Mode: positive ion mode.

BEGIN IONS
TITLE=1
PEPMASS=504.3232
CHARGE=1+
375.1716 999 C21H28O4P+ loss of C8H19N
431.2339 677 C25H36O4P+ loss of C4H11N
487.2968 191 C29H44O4P+ loss of NH3
319.1091 54 C17H20O4P+ loss of C12H27N
END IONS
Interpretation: Tentative composition C29H47NO4P+. Confidence 0.59. RT 15.2 min.
Chance of each structure for C29H43O4P [M+NH4]+: CC(C)(C)c1cc2c(c(C(C)(C)C)c1)OP(=O)(O)Oc1c(cc(C(C)(C)C)cc1C(C)(C)C)C2 0.47; other 0.53

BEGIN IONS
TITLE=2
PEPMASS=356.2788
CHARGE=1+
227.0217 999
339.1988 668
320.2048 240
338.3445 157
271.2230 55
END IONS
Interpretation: Composition C20H38NO4+; not identified further. A better scan would help confirm this. Much of the strong signal is not assigned to this ion. RT 15.0 min.

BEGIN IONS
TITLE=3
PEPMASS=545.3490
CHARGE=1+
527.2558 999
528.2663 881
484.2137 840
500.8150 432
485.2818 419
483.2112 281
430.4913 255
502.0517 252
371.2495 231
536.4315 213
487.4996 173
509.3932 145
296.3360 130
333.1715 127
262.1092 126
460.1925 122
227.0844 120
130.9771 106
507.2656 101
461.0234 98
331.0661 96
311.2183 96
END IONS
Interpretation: Tentative composition C31H50N2O4P+. Another ion of the same compound would help confirm this. Much of the strong signal is not assigned to this ion. RT 14.3 min.

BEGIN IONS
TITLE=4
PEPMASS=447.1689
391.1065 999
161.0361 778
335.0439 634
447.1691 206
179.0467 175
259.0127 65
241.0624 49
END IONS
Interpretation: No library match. Candidate ion formulas, none certain: C20H33O7P2+ (score 0.40, explains 100%). Losses from the precursor: C4H8 to 391.1065. RT 15.3 min.

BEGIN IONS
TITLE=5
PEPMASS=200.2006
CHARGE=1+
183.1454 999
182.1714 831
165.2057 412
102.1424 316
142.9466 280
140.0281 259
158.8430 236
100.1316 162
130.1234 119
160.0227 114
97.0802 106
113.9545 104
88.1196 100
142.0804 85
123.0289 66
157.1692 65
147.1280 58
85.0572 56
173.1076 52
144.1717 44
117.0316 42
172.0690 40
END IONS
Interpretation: Tentative composition C12H26NO+. RT 14.1 min.

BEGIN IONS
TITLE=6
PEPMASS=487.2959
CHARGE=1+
375.1718 999 C21H28O4P+ loss of C8H16
319.1093 188 C17H20O4P+ loss of C12H24
431.2346 128 C25H36O4P+ loss of C4H8
END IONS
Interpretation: [M+H]+ of C29H43O4P; best candidate, uncertain: CC(C)(C)c1cc2c(c(C(C)(C)C)c1)OP(=O)(O)Oc1c(cc(C(C)(C)C)cc1C(C)(C)C)C2. Class: Organic phosphoric acids and derivatives. Confidence 0.52. RT 14.8 min.
Chance of each structure for C29H43O4P [M+H]+: CC(C)(C)c1cc2c(c(C(C)(C)C)c1)OP(=O)(O)Oc1c(cc(C(C)(C)C)cc1C(C)(C)C)C2 0.52; CC(C)(C)c1ccc2c(C(C)(C)C)c1Cc1c(C(C)(C)C)ccc(c1C(C)(C)C)OP(=O)(O)O2 0.04; COP1(=O)Oc2c(cc(C(C)(C)C)cc2C(C)(C)C)-c2cc(C(C)(C)C)cc(C(C)(C)C)c2O1 0.04; CC(C)(C)c1cc2c(c(C(C)(C)C)c1)Cc1c(cc(C(C)(C)C)cc1C(C)(C)C)OP(=O)(O)O2 0.04; other 0.36

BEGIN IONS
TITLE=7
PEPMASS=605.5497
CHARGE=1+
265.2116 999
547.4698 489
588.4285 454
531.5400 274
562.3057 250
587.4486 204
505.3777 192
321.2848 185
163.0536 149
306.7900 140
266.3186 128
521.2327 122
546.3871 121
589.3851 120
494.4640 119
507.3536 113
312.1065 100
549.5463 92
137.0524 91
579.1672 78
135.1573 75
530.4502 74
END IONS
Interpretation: Composition C39H73O4+; not identified further. A better scan would help confirm this. RT 14.4 min.

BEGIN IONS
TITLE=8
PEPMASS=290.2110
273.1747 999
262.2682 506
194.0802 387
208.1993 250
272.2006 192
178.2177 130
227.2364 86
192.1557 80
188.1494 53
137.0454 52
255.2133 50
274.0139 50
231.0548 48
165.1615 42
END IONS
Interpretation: Tentative composition C18H28NO2+. RT 15.1 min.

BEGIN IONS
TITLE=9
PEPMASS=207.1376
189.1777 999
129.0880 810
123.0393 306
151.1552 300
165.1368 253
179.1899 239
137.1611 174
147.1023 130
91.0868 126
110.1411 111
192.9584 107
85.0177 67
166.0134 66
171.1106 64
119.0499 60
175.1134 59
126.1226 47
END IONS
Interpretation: Composition C13H19O2+; not identified further. A better scan would help confirm this. Much of the strong signal is not assigned to this ion. RT 15.2 min.

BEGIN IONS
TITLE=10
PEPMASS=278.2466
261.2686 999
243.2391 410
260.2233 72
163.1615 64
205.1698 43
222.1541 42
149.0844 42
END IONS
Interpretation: Composition C18H32NO+; not identified further. A better scan would help confirm this. Much of the strong signal is not assigned to this ion. RT 13.9 min.

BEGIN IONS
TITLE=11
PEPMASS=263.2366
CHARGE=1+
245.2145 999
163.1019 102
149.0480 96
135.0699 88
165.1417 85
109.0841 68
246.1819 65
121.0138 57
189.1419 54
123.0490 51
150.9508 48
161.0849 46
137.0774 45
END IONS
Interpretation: Composition C18H31O+; not identified further. A better scan would help confirm this. Much of the strong signal is not assigned to this ion. RT 14.0 min.

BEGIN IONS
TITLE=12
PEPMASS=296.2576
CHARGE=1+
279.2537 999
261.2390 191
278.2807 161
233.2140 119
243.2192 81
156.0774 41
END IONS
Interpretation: Composition C18H34NO2+; not identified further. A better scan would help confirm this. RT 14.7 min.

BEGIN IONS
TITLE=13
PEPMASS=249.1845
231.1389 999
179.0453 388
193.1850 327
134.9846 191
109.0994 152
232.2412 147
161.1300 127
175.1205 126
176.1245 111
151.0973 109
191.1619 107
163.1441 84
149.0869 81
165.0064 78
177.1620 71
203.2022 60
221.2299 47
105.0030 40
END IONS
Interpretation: Composition C16H25O2+; not identified further. A better scan would help confirm this. Much of the strong signal is not assigned to this ion. RT 14.2 min.

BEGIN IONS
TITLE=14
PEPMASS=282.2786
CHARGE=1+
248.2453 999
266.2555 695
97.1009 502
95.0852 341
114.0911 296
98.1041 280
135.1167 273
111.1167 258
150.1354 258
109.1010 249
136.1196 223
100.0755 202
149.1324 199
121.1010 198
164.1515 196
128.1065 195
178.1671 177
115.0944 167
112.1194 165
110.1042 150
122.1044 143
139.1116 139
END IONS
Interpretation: Composition C18H36NO+; not identified further. Much of the strong signal is not assigned to this ion. RT 14.1 min.

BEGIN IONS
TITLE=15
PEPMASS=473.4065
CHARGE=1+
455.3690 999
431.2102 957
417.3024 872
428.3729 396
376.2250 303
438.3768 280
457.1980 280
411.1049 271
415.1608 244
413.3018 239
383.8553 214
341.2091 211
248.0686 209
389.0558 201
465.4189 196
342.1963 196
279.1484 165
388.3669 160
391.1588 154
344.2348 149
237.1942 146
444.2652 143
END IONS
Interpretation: Tentative composition C28H54N2NaO2+. Another ion of the same compound would help confirm this. Much of the strong signal is not assigned to this ion. RT 14.7 min.

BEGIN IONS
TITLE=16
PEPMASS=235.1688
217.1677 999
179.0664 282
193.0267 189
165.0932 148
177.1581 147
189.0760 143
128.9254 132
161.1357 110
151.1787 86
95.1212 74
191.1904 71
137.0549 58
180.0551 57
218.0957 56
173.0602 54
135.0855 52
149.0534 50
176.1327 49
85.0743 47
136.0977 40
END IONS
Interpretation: Composition C15H23O2+; not identified further. A better scan would help confirm this. RT 14.5 min.

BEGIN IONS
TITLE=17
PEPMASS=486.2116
469.1852 999 C26H29O8+ loss of NH3
401.1231 826 C21H21O8+ loss of C5H11N
235.0961 521 C13H15O4+
383.1129 432 C21H19O7+ loss of C5H13NO
199.0758 102 C13H11O2+
217.0842 100
149.0233 62 C8H5O3+
128.9536 51
259.3259 41
END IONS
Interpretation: Tentative composition C26H32NO8+. Confidence 0.81. RT 13.8 min.

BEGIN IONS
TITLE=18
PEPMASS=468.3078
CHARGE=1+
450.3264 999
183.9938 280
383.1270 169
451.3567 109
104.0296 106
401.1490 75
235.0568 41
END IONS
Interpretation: Tentative composition C22H47NO7P+. A better scan would help confirm this. Much of the strong signal is not assigned to this ion. RT 14.0 min.

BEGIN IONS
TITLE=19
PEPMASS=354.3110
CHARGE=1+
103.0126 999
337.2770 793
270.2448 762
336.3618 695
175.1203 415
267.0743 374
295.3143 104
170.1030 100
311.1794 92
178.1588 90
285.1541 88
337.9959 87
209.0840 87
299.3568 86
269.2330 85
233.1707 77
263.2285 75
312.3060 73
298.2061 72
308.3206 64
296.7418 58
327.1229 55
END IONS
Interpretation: Reads as siloxane background ion. A better scan would help confirm this. Confidence 0.93. RT 14.6 min.

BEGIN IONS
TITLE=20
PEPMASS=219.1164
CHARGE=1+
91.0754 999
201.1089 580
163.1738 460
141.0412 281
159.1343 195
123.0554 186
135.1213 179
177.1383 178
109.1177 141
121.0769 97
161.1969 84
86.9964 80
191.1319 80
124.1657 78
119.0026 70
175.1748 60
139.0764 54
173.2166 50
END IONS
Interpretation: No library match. Formula: undetermined. Fragments with one fitting formula: 91.0754 C4H11O2+. RT 14.8 min.

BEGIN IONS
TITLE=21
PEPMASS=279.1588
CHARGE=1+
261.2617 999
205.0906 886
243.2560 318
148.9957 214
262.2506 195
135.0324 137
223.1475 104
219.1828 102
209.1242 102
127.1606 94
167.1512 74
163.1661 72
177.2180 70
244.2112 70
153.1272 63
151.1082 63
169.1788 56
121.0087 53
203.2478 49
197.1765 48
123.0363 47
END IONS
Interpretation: Composition C16H23O4+; not identified further. A better scan would help confirm this. Much of the strong signal is not assigned to this ion. RT 14.9 min.

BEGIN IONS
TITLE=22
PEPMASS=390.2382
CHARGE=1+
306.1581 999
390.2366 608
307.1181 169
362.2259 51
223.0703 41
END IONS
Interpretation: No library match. Candidate ion formulas, none certain: C21H32N3O4+ (score 0.14, explains 62%). RT 13.9 min.

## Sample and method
Organism or sample type: Homo sapiens
Mass spectrometer: LTQ Orbitrap Velos
Study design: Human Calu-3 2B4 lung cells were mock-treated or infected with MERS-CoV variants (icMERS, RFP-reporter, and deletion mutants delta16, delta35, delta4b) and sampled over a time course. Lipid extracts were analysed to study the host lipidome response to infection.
Material: Calu-3 2B4 cells
Treatment: icMERS-CoV infection
Time: 7 hours
Method: lipidomics, positive mode
Study: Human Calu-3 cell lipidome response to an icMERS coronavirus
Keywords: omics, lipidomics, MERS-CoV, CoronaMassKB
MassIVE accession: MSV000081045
